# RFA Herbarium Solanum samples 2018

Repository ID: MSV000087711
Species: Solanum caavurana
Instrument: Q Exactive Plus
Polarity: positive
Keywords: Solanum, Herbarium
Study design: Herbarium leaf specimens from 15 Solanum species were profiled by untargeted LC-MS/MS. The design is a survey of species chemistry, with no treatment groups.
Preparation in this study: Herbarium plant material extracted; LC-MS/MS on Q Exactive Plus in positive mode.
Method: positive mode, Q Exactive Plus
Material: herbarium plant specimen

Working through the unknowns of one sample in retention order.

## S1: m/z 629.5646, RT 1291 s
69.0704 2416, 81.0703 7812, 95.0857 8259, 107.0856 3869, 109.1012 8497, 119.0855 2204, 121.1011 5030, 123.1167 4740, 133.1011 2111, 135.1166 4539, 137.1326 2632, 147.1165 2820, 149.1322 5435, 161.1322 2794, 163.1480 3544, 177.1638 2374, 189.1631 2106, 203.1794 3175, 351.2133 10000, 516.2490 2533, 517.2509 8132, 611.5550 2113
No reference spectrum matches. No formula scored well. Precursor loses H2O to 611.5550. Fragments with one fitting formula: 163.1480 C12H19+, 161.1322 C12H17+, 149.1322 C11H17+, 147.1165 C11H15+, 137.1326 C10H17+, 135.1166 C10H15+, 133.1011 C10H13+, 123.1167 C9H15+, 121.1011 C9H13+, 119.0855 C9H11+, 109.1012 C8H13+, 107.0856 C8H11+, 95.0857 C7H11+.

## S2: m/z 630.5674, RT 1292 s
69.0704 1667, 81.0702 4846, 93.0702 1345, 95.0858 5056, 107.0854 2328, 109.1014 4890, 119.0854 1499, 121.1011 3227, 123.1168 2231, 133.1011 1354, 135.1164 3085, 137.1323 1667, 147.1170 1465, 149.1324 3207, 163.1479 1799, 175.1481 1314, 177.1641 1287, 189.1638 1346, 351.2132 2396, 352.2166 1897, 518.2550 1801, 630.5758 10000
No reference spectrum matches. Ranked ion formulas (unconfirmed): C37H76NO6+, score 0.74. Assuming C37H76NO6+: fragments: 189.1638 C14H21+, 177.1641 C13H21+, 175.1481 C13H19+, 163.1479 C12H19+, 149.1324 C11H17+, 147.1170 C11H15+, 137.1323 C10H17+, 135.1164 C10H15+, 133.1011 C10H13+, 123.1168 C9H15+, 121.1011 C9H13+, 119.0854 C9H11+, 109.1014 C8H13+, 107.0854 C8H11+, 95.0858 C7H11+, 93.0702 C7H9+, 81.0702 C6H9+, 69.0704 C5H9+.

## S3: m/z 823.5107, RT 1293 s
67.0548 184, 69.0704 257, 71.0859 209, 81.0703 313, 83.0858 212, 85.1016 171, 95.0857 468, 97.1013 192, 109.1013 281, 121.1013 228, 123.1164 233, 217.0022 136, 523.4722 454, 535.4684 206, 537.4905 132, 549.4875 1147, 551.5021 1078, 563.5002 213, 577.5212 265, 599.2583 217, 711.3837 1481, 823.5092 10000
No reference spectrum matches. No formula scored well. Fragments with one fitting formula: 123.1164 C9H15+, 121.1013 C9H13+, 109.1013 C8H13+, 97.1013 C7H13+, 95.0857 C7H11+, 83.0858 C6H11+.

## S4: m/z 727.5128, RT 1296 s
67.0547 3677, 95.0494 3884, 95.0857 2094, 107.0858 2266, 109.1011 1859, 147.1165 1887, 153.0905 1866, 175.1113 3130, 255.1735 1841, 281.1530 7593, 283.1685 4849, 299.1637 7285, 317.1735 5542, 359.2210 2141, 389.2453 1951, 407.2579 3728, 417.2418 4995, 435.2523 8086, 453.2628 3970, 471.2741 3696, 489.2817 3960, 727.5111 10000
Ion formula probably C44H71O8+. (p = 0.57).
Peaks:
727.5111 C44H71O8+ precursor
471.2741 C28H39O6+
453.2628 C28H37O5+
407.2579 C27H35O3+
359.2210 C22H31O4+
317.1735 C19H25O4+
299.1637 C19H23O3+
283.1685 C19H23O2+
281.1530 C19H21O2+
255.1735 C18H23O+
175.1113 C12H15O+
153.0905 C9H13O2+
147.1165 C11H15+
109.1011 C8H13+
107.0858 C8H11+
95.0857 C7H11+
95.0494 C6H7O+
67.0547 C5H7+
